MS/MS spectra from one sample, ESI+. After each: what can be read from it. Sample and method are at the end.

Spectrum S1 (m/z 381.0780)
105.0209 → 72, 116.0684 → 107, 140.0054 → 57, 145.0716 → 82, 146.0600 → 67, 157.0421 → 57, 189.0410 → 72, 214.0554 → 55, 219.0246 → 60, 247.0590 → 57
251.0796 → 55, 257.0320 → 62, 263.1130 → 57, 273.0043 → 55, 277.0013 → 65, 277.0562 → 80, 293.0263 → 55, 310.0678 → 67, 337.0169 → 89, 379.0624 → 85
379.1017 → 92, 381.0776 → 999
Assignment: Best ion formula, uncertain: C12H22KO11+. This ion alone may not settle the call. tR 0.3 min.

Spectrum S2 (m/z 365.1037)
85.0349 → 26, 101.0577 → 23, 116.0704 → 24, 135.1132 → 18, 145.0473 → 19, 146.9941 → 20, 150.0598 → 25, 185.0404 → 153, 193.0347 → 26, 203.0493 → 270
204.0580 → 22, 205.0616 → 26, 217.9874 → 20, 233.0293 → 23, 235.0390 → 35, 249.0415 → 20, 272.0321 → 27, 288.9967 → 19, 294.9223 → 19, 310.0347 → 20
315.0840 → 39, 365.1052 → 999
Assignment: Best ion formula, uncertain: C12H22NaO11+. tR 0.3 min.

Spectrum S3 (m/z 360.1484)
85.0266 → 262 = C4H5O2+, 97.0266 → 116 = C5H5O2+, 101.0249 → 53, 118.9503 → 59, 127.0356 → 447, 137.0578 → 80 = C8H9O2+, 145.0480 → 719 = C6H9O4+, 147.1009 → 55 = C7H15O3+, 151.0635 → 74, 153.0539 → 70 = C8H9O3+
163.0584 → 999 = C6H11O5+, 192.9810 → 63 = CH5O11+, 200.0441 → 114, 201.0508 → 61, 202.0115 → 63, 204.9840 → 63, 227.0940 → 55, 244.9792 → 108, 259.0967 → 91, 281.0710 → 72
289.0906 → 68 = C12H17O8+, 303.0843 → 87
Assignment: C12H26NO11+; most likely C12H22O11 as [M+NH4]+. No structure assigned. tR 0.3 min.

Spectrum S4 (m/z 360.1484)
85.0278 → 588 = C4H5O2+, 97.0226 → 155, 109.0651 → 164 = C7H9O+, 115.0033 → 133 = C4H3O4+, 115.0395 → 150 = C5H7O3+, 127.0375 → 888 = C6H7O3+, 145.0462 → 362, 146.0565 → 146, 151.0191 → 115, 153.0565 → 141
163.0593 → 999 = C6H11O5+, 164.0622 → 217, 180.0796 → 115, 181.0033 → 97, 197.0801 → 93 = C10H13O4+, 200.9806 → 128, 245.0508 → 119 = C6H13O10+, 281.0718 → 172, 288.9605 → 88, 305.0533 → 88
306.9621 → 88, 308.9776 → 88
Assignment: Best ion formula, uncertain: C12H26NO11+. tR 0.3 min.

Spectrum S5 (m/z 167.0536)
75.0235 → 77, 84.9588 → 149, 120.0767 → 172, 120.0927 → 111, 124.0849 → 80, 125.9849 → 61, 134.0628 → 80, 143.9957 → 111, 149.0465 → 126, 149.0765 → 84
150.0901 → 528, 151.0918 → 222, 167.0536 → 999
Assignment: Best ion formula, uncertain: C5H11O6+. A better scan would help confirm this. Some main peaks are unassigned, so the spectrum may be mixed. tR 0.4 min.

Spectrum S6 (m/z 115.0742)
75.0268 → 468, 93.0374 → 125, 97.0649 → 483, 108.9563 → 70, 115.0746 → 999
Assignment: C6H11O2+; most likely C6H10O2 as [M+H]+. No structure assigned. tR 0.5 min.

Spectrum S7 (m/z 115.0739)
93.0353 → 64, 97.0639 → 654 = C6H9O+, 105.0188 → 89, 108.9571 → 57, 115.0754 → 999 = C6H11O2+ (precursor)
Assignment: C6H11O2+; most likely C6H10O2 as [M+H]+. No structure assigned. tR 0.8 min.

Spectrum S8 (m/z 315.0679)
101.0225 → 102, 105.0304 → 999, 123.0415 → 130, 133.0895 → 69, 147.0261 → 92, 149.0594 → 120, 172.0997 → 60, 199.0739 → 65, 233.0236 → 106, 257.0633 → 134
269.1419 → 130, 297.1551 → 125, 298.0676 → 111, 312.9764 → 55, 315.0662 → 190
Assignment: Best ion formula, uncertain: C13H15O9+. This ion alone may not settle the call. Some main peaks are unassigned, so the spectrum may be mixed. tR 1.2 min.

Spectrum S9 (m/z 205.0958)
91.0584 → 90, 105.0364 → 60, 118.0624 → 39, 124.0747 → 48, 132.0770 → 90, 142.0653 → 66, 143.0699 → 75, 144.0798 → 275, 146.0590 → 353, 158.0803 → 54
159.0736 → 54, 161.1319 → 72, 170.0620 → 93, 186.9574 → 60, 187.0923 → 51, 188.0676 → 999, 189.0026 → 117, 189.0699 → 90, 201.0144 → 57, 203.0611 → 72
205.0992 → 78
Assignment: Composition C11H13N2O2+; not identified further. A better scan would help confirm this. tR 1.2 min.

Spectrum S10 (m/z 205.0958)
132.0783 → 312, 142.0647 → 162 = C10H8N+, 144.0769 → 154, 146.0613 → 206, 146.0860 → 62, 147.0660 → 81, 154.0372 → 132, 157.0108 → 73, 159.0859 → 114, 170.0611 → 81
176.0137 → 59, 188.0694 → 999 = C11H10NO2+, 189.0713 → 136, 205.0942 → 272 = C11H13N2O2+ (precursor)
Assignment: [M+H]+ of C11H12N2O2, probably Tryptophan, NC(Cc1c[nH]c2ccccc12)C(=O)O. Class: Indoles and derivatives. A better scan would help confirm this. tR 1.2 min.
Chance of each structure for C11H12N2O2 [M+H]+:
Tryptophan, NC(Cc1c[nH]c2ccccc12)C(=O)O 0.87
not listed 0.13

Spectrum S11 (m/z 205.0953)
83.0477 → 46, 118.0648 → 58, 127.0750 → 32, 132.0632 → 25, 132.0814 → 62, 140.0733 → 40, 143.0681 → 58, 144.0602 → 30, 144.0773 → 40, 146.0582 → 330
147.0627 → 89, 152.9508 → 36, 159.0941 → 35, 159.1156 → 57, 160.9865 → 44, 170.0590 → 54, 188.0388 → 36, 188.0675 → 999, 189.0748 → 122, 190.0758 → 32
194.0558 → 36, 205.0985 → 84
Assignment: Composition C11H13N2O2+; not identified further. A better scan would help confirm this. tR 1.3 min.

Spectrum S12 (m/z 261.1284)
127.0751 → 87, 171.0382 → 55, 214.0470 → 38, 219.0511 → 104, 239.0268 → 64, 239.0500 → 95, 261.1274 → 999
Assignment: Composition C10H22NaO6+; not identified further. This ion alone may not settle the call. tR 1.3 min.

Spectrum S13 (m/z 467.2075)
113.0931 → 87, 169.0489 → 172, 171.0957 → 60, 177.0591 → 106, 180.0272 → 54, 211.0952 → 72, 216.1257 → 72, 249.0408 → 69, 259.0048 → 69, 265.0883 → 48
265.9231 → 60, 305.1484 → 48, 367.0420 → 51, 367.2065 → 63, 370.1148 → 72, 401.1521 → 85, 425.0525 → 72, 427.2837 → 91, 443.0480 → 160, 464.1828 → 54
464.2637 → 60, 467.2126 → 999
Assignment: Composition C18H36NaO12+; not identified further. This ion alone may not settle the call. tR 1.4 min.

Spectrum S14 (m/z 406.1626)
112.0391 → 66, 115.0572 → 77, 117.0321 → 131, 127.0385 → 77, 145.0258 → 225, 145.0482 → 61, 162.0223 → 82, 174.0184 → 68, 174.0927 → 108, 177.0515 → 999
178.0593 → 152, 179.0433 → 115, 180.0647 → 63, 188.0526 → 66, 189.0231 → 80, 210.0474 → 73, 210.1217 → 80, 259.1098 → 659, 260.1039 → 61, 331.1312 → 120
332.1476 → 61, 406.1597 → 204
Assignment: Composition C24H24NO5+; not identified further. A better scan would help confirm this. Some main peaks are unassigned, so the spectrum may be mixed. tR 1.5 min.

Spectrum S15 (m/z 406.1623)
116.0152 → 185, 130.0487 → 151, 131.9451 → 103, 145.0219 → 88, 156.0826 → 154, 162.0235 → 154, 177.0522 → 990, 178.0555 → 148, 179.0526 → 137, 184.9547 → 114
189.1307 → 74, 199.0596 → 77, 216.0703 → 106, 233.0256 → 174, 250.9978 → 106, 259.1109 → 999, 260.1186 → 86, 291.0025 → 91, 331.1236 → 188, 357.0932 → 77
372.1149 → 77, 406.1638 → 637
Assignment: Composition C24H24NO5+; not identified further. A better scan would help confirm this. Some main peaks are unassigned, so the spectrum may be mixed. tR 1.5 min.

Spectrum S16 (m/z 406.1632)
97.0736 → 53, 114.0436 → 65, 144.0116 → 95, 145.0235 → 186, 146.0323 → 60, 162.0212 → 74, 174.0898 → 72 = C11H12NO+, 176.0839 → 54, 177.0298 → 91, 177.0526 → 999 = C10H9O3+
178.0531 → 65, 179.0406 → 74, 199.0340 → 65, 243.1512 → 65, 254.9841 → 65, 259.1109 → 834 = C19H15O+, 260.0878 → 60, 260.1128 → 105, 277.1140 → 81, 285.1223 → 65
331.1313 → 146 = C22H19O3+, 406.1616 → 381 = C24H24NO5+ (precursor)
Assignment: Composition C24H24NO5+; not identified further. A better scan would help confirm this. tR 1.5 min.

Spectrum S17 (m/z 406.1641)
81.0705 → 81 = C6H9+, 84.0388 → 125, 106.0427 → 109, 125.0919 → 78, 136.0766 → 87 = C8H10NO+, 145.0311 → 377, 156.0865 → 78, 162.0266 → 286, 174.0918 → 78 = C11H12NO+, 177.0522 → 999 = C10H9O3+
178.0565 → 349, 179.0430 → 84, 181.0672 → 103, 208.1410 → 81, 216.0752 → 149, 233.0264 → 395, 233.0564 → 112, 259.1089 → 990 = C19H15O+, 260.1049 → 87 = C18H14NO+, 277.1247 → 237
334.0501 → 100, 406.1658 → 598 = C24H24NO5+ (precursor)
Assignment: Composition C24H24NO5+; not identified further. A better scan would help confirm this. tR 1.5 min.

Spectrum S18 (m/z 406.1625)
99.0821 → 80, 116.0106 → 91, 129.0663 → 184, 130.0568 → 70, 144.0140 → 70, 145.0255 → 282, 156.0803 → 316 = C11H10N+, 157.0644 → 111 = C11H9O+, 162.0234 → 166, 174.0951 → 173
177.0538 → 999 = C10H9O3+, 178.0534 → 179, 179.0461 → 101, 199.0181 → 72, 207.1383 → 70, 233.0717 → 80, 259.1086 → 888 = C19H15O+, 285.1191 → 72, 313.1166 → 75, 343.1372 → 88
389.1365 → 109 = C24H21O5+, 406.1633 → 575 = C24H24NO5+ (precursor)
Assignment: Composition C24H24NO5+; not identified further. A better scan would help confirm this. tR 1.5 min.

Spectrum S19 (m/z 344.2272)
89.0583 → 286 = C4H9O2+ from *CCOCCO, 91.0539 → 65 = C7H7+, 133.0828 → 300, 134.0874 → 90, 147.0448 → 127 = C9H7O2+, 167.1030 → 65, 171.0986 → 69, 177.1105 → 214 = C8H17O4+ from *CCOCCOCCOCCO, 207.0564 → 79, 227.1089 → 72
234.0394 → 100, 238.0816 → 145, 252.0800 → 83, 255.1176 → 79, 266.0765 → 86, 275.1221 → 93, 300.0871 → 79, 311.0744 → 65, 324.1930 → 83, 327.2003 → 999 = C14H31O8+
328.2047 → 427, 329.2242 → 83
Assignment: [M+NH4]+ of C14H30O8, probably heptaethylene glycol, OCCOCCOCCOCCOCCOCCOCCO. Class: Organooxygen compounds. A better scan would help confirm this. tR 1.6 min.
Chance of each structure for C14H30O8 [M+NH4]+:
heptaethylene glycol, OCCOCCOCCOCCOCCOCCOCCO 0.89
not listed 0.11

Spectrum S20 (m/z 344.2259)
89.0594 → 280 = C4H9O2+ from *CCOCCO, 133.0851 → 104 = C6H13O3+ from *CCOCCOCCO, 134.0778 → 35, 165.0390 → 35, 171.0945 → 34, 177.1128 → 237 = C8H17O4+ from *CCOCCOCCOCCO, 186.1292 → 40, 196.0517 → 50, 214.9982 → 37, 221.1374 → 60
223.1590 → 49, 228.1280 → 32, 236.0688 → 37, 239.1499 → 188 = C10H23O6+ from *OCCOCCOCCOCCOCCO, 254.0474 → 50, 255.0924 → 39, 270.1123 → 37, 311.0498 → 40, 322.0434 → 55, 327.1499 → 55
327.2004 → 999 = C14H31O8+, 328.2002 → 131
Assignment: [M+NH4]+ of C14H30O8, probably heptaethylene glycol, OCCOCCOCCOCCOCCOCCOCCO. Class: Organooxygen compounds. A better scan would help confirm this. tR 1.6 min.
Chance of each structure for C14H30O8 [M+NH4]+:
heptaethylene glycol, OCCOCCOCCOCCOCCOCCOCCO 0.89
not listed 0.11

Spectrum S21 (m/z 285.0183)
92.0476 → 48 = C6H6N+, 108.0431 → 155 = C6H6NO+, 145.1141 → 58, 156.0106 → 999 = C6H6NO2S+, 157.0118 → 46, 181.0716 → 72 = C7H9N4O2+, 195.0401 → 62, 195.1253 → 53, 197.0327 → 48, 206.9898 → 46
207.0376 → 46, 211.0432 → 53, 214.0528 → 65, 215.1224 → 62, 231.0824 → 62, 233.0546 → 74, 243.0713 → 76, 247.2385 → 69, 258.9244 → 74, 267.0018 → 60
267.1805 → 60, 283.1061 → 62
Assignment: [M+H]+ of C10H9ClN4O2S; best candidate, uncertain: Sulfachloropyridazine, Nc1ccc(S(=O)(=O)Nc2ccc(Cl)nn2)cc1. Class: Benzene and substituted derivatives. tR 1.7 min.
Chance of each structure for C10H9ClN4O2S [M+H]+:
Sulfachloropyridazine, Nc1ccc(S(=O)(=O)Nc2ccc(Cl)nn2)cc1 0.57
Sulfaclozine, Nc1ccc(S(=O)(=O)Nc2cncc(Cl)n2)cc1 0.10
not listed 0.33

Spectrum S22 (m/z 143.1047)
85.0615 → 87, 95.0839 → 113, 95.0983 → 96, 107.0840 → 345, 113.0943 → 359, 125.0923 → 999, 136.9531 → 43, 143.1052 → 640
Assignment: Neutral losses: CH2O to 113.0943, 2 H2O to 107.0840. tR 1.7 min.

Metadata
MS platform: maXis 4G
Run type: blank
Title: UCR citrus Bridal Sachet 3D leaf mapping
Keywords: citrus, orange, HLB, greening, leaf
